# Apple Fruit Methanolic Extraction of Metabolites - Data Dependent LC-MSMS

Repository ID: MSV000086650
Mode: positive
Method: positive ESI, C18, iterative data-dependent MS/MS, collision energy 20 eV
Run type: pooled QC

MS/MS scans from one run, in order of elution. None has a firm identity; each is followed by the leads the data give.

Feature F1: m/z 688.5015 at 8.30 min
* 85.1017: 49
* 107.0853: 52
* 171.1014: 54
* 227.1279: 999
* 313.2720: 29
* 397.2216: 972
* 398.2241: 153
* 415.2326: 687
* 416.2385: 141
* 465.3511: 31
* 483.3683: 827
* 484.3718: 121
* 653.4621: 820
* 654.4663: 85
Ion formula probably C37H70NO10+.
Fragment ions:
  85.1017 = C6H13+
  107.0853 = C8H11+
  171.1014 = C9H15O3+
  227.1279 = C12H19O4+
  415.2326 = C21H35O8+
  483.3683 = C28H51O6+
  653.4621 = C37H65O9+ loss of H2O + NH3

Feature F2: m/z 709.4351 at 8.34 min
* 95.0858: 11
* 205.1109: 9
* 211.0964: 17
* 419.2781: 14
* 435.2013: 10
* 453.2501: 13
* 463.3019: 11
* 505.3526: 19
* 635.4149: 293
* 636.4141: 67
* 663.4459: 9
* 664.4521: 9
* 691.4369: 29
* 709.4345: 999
Ion formula probably C37H66KO10+. This ion alone may not settle the call.

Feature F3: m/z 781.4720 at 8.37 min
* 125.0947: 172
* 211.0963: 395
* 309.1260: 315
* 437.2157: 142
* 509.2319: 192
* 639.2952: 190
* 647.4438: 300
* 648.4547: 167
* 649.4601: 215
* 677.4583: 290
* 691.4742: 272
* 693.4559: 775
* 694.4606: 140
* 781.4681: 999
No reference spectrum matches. No confident formula.

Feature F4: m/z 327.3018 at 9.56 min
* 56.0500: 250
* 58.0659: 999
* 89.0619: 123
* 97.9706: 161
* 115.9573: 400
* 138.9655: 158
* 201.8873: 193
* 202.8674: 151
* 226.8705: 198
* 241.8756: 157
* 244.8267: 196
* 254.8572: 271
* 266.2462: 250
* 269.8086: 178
Ion formula probably C19H39N2O2+. Much of the strong signal is not assigned to this ion.

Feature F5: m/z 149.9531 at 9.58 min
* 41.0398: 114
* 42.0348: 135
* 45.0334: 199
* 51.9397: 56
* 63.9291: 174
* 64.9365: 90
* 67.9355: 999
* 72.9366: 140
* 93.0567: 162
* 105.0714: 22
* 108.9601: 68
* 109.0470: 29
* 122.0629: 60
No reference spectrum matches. No confident formula.

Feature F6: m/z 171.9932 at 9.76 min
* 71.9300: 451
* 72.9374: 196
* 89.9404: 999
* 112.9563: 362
Likely inorganic or metal-containing ion.
